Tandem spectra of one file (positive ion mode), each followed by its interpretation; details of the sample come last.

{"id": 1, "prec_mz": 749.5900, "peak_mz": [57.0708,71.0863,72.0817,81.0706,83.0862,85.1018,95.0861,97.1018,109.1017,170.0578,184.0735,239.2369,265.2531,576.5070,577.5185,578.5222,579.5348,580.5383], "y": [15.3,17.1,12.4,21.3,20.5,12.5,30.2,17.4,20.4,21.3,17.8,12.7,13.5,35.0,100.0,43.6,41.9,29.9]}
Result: Fragments with one fitting formula: 109.1017 C8H13+, 97.1018 C7H13+, 95.0861 C7H11+, 85.1018 C6H13+, 83.0862 C6H11+, 81.0706 C6H9+, 72.0817 C4H10N+, 71.0863 C5H11+, 57.0708 C4H9+. Tentative formulas, best first: C40H81N2O10+ (93% of fragment height). Retention time: 958 s.

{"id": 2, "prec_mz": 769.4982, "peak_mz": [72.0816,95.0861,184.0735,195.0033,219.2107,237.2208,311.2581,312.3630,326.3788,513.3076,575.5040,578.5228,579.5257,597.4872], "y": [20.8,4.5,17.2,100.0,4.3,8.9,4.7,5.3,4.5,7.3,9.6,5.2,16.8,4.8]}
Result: Ion C40H75NaO10P+, likely [M+Na]+ of C40H75O10P; structure open. Estimated probability 0.77. Retention time: 960 s.
Peak assignments: 195.0033 C3H9NaO6P+; 184.0735 C9H12O4+•; 95.0861 C7H11+

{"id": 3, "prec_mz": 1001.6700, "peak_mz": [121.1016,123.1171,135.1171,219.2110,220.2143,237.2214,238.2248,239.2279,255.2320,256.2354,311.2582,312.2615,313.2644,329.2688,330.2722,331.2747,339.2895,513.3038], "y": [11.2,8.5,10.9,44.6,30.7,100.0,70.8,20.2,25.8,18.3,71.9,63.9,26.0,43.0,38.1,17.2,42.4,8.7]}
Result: Fragments with one fitting formula: 135.1171 C10H15+, 123.1171 C9H15+, 121.1016 C9H13+. Retention time: 962 s.

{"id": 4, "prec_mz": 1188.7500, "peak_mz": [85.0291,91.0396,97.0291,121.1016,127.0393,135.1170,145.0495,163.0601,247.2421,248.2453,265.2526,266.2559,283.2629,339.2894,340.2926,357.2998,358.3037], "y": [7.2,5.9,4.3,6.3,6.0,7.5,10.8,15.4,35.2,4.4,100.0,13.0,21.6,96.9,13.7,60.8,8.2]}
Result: Fragments with one fitting formula: 135.1170 C10H15+, 121.1016 C9H13+, 91.0396 C3H7O3+, 85.0291 C4H5O2+. Retention time: 962 s.

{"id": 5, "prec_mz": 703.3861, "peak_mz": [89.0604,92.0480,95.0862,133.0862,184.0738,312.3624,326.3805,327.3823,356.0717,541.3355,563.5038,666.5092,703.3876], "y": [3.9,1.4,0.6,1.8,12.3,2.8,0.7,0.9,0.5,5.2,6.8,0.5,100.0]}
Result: Reads as siloxane background ion. This scan alone may not settle the call. Estimated probability 0.93. Retention time: 963 s.

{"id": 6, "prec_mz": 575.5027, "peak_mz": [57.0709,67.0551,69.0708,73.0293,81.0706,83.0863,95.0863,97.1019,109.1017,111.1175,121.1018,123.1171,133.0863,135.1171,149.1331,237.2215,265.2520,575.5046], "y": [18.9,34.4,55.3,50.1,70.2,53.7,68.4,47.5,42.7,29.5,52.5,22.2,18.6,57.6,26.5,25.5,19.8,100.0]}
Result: Ion formula probably C37H67O4+. Likely class: Glycerolipids. Estimated probability 0.78. Retention time: 967 s.
Peak assignments: 575.5046 C37H67O4+ (precursor); 237.2215 C16H29O+; 149.1331 C11H17+; 135.1171 C10H15+; 123.1171 C9H15+; 121.1018 C9H13+; 111.1175 C8H15+; 109.1017 C8H13+; 97.1019 C7H13+; 95.0863 C7H11+; 83.0863 C6H11+; 81.0706 C6H9+; 73.0293 C3H5O2+; 69.0708 C5H9+; 67.0551 C5H7+; 57.0709 C4H9+

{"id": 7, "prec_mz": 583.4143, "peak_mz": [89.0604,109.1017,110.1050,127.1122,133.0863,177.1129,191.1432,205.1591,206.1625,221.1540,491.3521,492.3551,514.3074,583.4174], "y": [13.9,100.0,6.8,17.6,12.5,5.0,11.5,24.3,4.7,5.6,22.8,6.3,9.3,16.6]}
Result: Fragments with one fitting formula: 109.1017 C8H13+, 89.0604 C4H9O2+. Retention time: 967 s.

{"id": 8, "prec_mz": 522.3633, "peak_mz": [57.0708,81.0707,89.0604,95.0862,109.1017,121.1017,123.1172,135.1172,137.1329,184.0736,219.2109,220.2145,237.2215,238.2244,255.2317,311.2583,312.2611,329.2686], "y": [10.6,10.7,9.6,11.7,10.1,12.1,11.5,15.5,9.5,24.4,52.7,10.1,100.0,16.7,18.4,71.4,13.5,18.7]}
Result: Fragments with one fitting formula: 137.1329 C10H17+, 135.1172 C10H15+, 123.1172 C9H15+, 121.1017 C9H13+, 109.1017 C8H13+, 95.0862 C7H11+, 89.0604 C4H9O2+, 81.0707 C6H9+, 57.0708 C4H9+. Tentative formulas, best first: C26H52NO9+ (87% of fragment height). Retention time: 967 s.

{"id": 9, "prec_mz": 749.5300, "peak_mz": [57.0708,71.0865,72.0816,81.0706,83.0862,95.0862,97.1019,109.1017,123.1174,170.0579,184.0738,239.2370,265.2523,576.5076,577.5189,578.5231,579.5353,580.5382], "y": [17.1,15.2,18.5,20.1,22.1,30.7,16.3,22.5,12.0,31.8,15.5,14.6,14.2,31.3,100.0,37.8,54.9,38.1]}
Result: Ion formula probably C40H78O10P+. Estimated probability 0.65. Retention time: 968 s.
Peak assignments: 579.5353 C37H71O4+; 577.5189 C37H69O4+; 265.2523 C18H33O+; 239.2370 C16H31O+; 184.0738 C9H12O4+•; 170.0579 C8H10O4+•; 123.1174 C9H15+; 109.1017 C8H13+; 97.1019 C7H13+; 95.0862 C7H11+; 83.0862 C6H11+; 81.0706 C6H9+; 71.0865 C5H11+; 57.0708 C4H9+

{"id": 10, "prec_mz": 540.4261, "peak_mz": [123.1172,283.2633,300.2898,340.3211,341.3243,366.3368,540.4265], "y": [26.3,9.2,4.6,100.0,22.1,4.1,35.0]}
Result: Ion C31H58NO6+, likely [M+H]+ of C31H57NO6; structure open. Estimated probability 0.81. Retention time: 972 s.
Ranked candidates for C31H57NO6 [M+H]+: 0.23 CCCCCCCCCCCCCCCC(=O)OCCN1C(C)(C)CC(OC(=O)CCC(=O)O)CC1(C)C (in silico); 0.77 none of these
Peak assignments: 540.4265 C31H58NO6+ (precursor); 366.3368 C23H44NO2+; 340.3211 C21H42NO2+; 300.2898 C18H38NO2+; 283.2633 C18H35O2+; 123.1172 C9H15+

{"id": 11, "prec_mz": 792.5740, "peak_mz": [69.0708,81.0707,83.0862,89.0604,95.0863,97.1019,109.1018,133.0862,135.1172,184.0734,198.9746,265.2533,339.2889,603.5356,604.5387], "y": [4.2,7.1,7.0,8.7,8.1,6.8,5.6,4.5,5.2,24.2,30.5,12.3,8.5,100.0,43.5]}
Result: Ion formula probably C42H83NO10P+. Estimated probability 0.89. Retention time: 974 s.
Peak assignments: 603.5356 C39H71O4+; 339.2889 C21H39O3+; 265.2533 C18H33O+; 184.0734 C5H15NO4P+; 135.1172 C10H15+; 109.1018 C8H13+; 97.1019 C7H13+; 95.0863 C7H11+; 83.0862 C6H11+; 81.0707 C6H9+; 69.0708 C5H9+

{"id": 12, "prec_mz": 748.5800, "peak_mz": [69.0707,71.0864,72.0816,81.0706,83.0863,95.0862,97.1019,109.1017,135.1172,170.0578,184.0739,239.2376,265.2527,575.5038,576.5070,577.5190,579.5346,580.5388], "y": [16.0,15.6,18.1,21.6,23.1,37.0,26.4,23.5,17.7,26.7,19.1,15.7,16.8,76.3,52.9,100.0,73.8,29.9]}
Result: Fragments with one fitting formula: 135.1172 C10H15+, 109.1017 C8H13+, 97.1019 C7H13+, 95.0862 C7H11+, 83.0863 C6H11+, 81.0706 C6H9+, 72.0816 C4H10N+, 71.0864 C5H11+, 69.0707 C5H9+. Retention time: 982 s.

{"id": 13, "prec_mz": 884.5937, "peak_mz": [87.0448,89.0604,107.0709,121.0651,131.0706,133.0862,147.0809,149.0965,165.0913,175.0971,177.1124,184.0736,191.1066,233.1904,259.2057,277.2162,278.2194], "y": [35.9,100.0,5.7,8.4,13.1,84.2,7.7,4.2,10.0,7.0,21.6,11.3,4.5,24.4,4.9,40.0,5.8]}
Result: Tentatively CC(C)(C)CC(C)(C)c1ccc(OCCOCCOCCOCCOCCOCCOCCOCCOCCOCCOCCOCCOCCOCCOCCO)cc1 (C44H82O16, [M+NH4]+). Estimated probability 0.55. Retention time: 986 s.
Ranked candidates for C44H82O16 [M+NH4]+: 0.55 CC(C)(C)CC(C)(C)c1ccc(OCCOCCOCCOCCOCCOCCOCCOCCOCCOCCOCCOCCOCCOCCOCCO)cc1; 0.45 none of these
Peak assignments: 277.2162 C18H29O2+; 259.2057 C18H27O+; 233.1904 C16H25O+; 191.1066 C12H15O2+; 184.0736 C9H12O4+•; 177.1124 C8H17O4+; 175.0971 C8H15O4+; 165.0913 C10H13O2+; 149.0965 C10H13O+; 147.0809 C10H11O+; 133.0862 C6H13O3+; 131.0706 C6H11O3+; 121.0651 C8H9O+; 107.0709 C4H11O3+; 89.0604 C4H9O2+; 87.0448 C4H7O2+

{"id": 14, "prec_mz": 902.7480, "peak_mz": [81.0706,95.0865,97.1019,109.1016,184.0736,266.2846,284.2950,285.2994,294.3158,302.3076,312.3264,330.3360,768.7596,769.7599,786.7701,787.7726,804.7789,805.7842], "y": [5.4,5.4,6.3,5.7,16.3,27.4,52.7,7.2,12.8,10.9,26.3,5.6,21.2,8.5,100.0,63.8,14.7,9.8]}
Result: Precursor loses H3PO4 to 804.7789. Fragments with one fitting formula: 109.1016 C8H13+, 97.1019 C7H13+, 95.0865 C7H11+, 81.0706 C6H9+. Retention time: 989 s.

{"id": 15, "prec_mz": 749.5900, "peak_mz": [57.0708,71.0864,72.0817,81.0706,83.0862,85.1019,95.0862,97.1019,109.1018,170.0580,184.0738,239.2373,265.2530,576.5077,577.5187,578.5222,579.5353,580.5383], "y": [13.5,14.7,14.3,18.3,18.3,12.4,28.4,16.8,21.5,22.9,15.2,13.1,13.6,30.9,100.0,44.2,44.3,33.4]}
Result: Fragments with one fitting formula: 109.1018 C8H13+, 97.1019 C7H13+, 95.0862 C7H11+, 85.1019 C6H13+, 83.0862 C6H11+, 81.0706 C6H9+, 72.0817 C4H10N+, 71.0864 C5H11+, 57.0708 C4H9+. Tentative formulas, best first: C40H81N2O10+ (93% of fragment height). Retention time: 992 s.

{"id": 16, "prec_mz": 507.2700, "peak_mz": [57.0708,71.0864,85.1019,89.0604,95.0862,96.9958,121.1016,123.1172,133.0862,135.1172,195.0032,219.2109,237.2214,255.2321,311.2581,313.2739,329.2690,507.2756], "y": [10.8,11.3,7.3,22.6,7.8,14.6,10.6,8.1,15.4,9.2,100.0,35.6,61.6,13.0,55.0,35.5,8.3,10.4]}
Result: Likely the lipid LPG 16:0 (C22H45O9P, [M+Na]+). Estimated probability 0.76. Retention time: 992 s.
Peak assignments: 507.2756 C22H45NaO9P+ (precursor); 329.2690 C19H37O4+; 313.2739 C19H37O3+; 255.2321 C16H31O2+; 195.0032 C3H9NaO6P+; 135.1172 C10H15+; 133.0862 C6H13O3+; 123.1172 C9H15+; 121.1016 C9H13+; 95.0862 C7H11+; 89.0604 C4H9O2+; 85.1019 C6H13+; 71.0864 C5H11+; 57.0708 C4H9+

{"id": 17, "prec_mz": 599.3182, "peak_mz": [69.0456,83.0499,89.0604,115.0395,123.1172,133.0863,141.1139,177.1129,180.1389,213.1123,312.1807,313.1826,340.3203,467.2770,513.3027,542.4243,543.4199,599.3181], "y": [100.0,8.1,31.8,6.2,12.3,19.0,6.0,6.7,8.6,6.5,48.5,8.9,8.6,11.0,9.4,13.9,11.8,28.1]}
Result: Precursor loses C5H8O4 to 467.2770. Fragments with one fitting formula: 123.1172 C9H15+, 115.0395 C5H7O3+, 89.0604 C4H9O2+, 69.0456 C3H5N2+. Possible markers: 89.0604 (polyethylene glycol unit). Retention time: 996 s.

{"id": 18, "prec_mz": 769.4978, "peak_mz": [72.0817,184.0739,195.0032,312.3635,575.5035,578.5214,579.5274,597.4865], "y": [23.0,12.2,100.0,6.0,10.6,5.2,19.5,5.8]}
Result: Ion C40H75NaO10P+, likely [M+Na]+ of C40H75O10P; structure open. Estimated probability 0.78. Retention time: 1003 s.
Peak assignments: 195.0032 C3H9NaO6P+; 184.0739 C9H12O4+•

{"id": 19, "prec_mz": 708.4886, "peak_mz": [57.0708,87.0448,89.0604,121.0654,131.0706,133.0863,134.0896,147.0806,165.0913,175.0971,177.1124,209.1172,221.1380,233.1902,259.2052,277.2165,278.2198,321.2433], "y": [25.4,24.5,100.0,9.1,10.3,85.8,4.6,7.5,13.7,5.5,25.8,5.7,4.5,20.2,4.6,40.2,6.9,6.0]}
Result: Tentatively Octoxynol-11, CC(C)(C)CC(C)(C)c1ccc(OCCOCCOCCOCCOCCOCCOCCOCCOCCOCCOCCO)cc1 (C36H66O12, [M+NH4]+). Estimated probability 0.57. Retention time: 1004 s.
Ranked candidates for C36H66O12 [M+NH4]+: 0.57 Octoxynol-11, CC(C)(C)CC(C)(C)c1ccc(OCCOCCOCCOCCOCCOCCOCCOCCOCCOCCOCCO)cc1; 0.08 CCCCCCCCc1ccc(OCCOCCOCCOCCOCCOCCOCCOCCOCCOCCOCCO)cc1; 0.35 none of these
Peak assignments: 321.2433 C20H33O3+; 277.2165 C18H29O2+; 259.2052 C18H27O+; 233.1902 C16H25O+; 221.1380 C10H21O5+; 209.1172 C12H17O3+; 177.1124 C8H17O4+; 175.0971 C8H15O4+; 165.0913 C10H13O2+; 147.0806 C10H11O+; 133.0863 C6H13O3+; 131.0706 C6H11O3+; 121.0654 C8H9O+; 89.0604 C4H9O2+; 87.0448 C4H7O2+; 57.0708 C4H9+

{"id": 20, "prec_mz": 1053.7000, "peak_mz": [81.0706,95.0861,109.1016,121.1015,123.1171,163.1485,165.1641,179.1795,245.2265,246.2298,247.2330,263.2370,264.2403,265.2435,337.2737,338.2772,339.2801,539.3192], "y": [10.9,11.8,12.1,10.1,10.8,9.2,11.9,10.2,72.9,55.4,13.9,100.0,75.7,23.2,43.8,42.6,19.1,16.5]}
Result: Fragments with one fitting formula: 165.1641 C12H21+, 163.1485 C12H19+, 123.1171 C9H15+, 121.1015 C9H13+, 109.1016 C8H13+, 95.0861 C7H11+, 81.0706 C6H9+. Retention time: 1004 s.

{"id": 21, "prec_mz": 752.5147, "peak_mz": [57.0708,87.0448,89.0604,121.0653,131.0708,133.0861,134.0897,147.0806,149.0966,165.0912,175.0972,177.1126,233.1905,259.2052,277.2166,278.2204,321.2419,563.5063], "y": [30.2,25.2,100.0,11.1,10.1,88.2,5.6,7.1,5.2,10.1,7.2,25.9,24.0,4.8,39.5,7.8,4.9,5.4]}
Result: Likely CC(C)(C)CC(C)(C)c1ccc(OCCOCCOCCOCCOCCOCCOCCOCCOCCOCCOCCOCCO)cc1 (C38H70O13, [M+NH4]+). Estimated probability 0.74. Retention time: 1006 s.
Ranked candidates for C38H70O13 [M+NH4]+: 0.74 CC(C)(C)CC(C)(C)c1ccc(OCCOCCOCCOCCOCCOCCOCCOCCOCCOCCOCCOCCO)cc1; 0.04 CCCCCCCCc1ccc(OCCOCCOCCOCCOCCOCCOCCOCCOCCOCCOCCOCCO)cc1; 0.22 none of these
Peak assignments: 563.5063 C36H67O4+; 321.2419 C20H33O3+ (piece *CCOCCOCCOc1ccc(C(C)(C)CC(C)(C)C)cc1); 277.2166 C18H29O2+ (piece *CCOCCOc1ccc(C(C)(C)CC(C)(C)C)cc1); 259.2052 C18H27O+; 233.1905 C16H25O+ (piece *CCOc1ccc(C(C)(C)CC(C)(C)C)cc1); 177.1126 C8H17O4+ (piece *CCOCCOCCOCCO); 175.0972 C8H15O4+; 165.0912 C10H13O2+; 149.0966 C10H13O+; 147.0806 C10H11O+; 133.0861 C6H13O3+ (piece *CCOCCOCCO); 131.0708 C6H11O3+; 121.0653 C8H9O+; 89.0604 C4H9O2+ (piece *CCOCCO); 87.0448 C4H7O2+; 57.0708 C4H9+ (piece *C(C)(C)C)

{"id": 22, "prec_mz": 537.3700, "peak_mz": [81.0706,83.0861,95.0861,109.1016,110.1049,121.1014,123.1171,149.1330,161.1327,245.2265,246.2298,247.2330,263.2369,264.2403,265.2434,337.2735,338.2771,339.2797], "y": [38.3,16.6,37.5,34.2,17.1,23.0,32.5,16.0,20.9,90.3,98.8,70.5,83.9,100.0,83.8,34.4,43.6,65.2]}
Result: Fragments with one fitting formula: 161.1327 C12H17+, 149.1330 C11H17+, 123.1171 C9H15+, 121.1014 C9H13+, 109.1016 C8H13+, 95.0861 C7H11+, 83.0861 C6H11+, 81.0706 C6H9+. Retention time: 1006 s.

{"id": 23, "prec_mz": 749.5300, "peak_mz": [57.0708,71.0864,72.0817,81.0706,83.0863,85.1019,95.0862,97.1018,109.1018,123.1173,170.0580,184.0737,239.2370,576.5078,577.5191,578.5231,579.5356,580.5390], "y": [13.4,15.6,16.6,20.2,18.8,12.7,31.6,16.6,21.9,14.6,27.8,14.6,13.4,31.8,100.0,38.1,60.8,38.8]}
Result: Ion formula probably C40H78O10P+. Estimated probability 0.65. Retention time: 1011 s.
Peak assignments: 579.5356 C37H71O4+; 577.5191 C37H69O4+; 239.2370 C16H31O+; 184.0737 C9H12O4+•; 170.0580 C8H10O4+•; 123.1173 C9H15+; 109.1018 C8H13+; 97.1018 C7H13+; 95.0862 C7H11+; 85.1019 C6H13+; 83.0863 C6H11+; 81.0706 C6H9+; 71.0864 C5H11+; 57.0708 C4H9+

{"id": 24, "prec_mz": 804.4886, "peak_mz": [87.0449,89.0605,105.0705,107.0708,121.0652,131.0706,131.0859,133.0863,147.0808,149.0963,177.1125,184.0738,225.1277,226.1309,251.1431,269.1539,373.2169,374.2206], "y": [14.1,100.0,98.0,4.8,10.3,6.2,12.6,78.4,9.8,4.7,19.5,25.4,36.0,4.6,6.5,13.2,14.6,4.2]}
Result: Ion C44H70NO12+, likely [M+NH4]+ of C44H66O12; structure open. Estimated probability 0.71. Retention time: 1012 s.
Peak assignments: 373.2169 C26H29O2+; 269.1539 C18H21O2+; 251.1431 C18H19O+; 225.1277 C16H17O+; 184.0738 C9H12O4+•; 149.0963 C10H13O+; 147.0808 C10H11O+; 131.0859 C10H11+; 131.0706 C6H11O3+; 121.0652 C8H9O+; 107.0708 C4H11O3+; 105.0705 C8H9+; 87.0449 C4H7O2+

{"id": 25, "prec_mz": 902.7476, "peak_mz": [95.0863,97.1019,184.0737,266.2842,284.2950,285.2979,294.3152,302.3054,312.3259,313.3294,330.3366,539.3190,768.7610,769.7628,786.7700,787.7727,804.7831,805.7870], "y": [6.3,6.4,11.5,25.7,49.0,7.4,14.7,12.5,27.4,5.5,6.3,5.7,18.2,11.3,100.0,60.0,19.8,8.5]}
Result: Fragments with one fitting formula: 97.1019 C7H13+, 95.0863 C7H11+. Retention time: 1013 s.

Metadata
Source: Nostoc punctiforme
Acquired on: Q Exactive
Preparation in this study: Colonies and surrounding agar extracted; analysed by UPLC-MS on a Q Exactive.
This injection: strain: ATCC 29133 (PCC 73102); extract: colony and surrounding agar; genotype: pks2 knockout
Project: Nostoc punctiforme ATCC 29133
Repository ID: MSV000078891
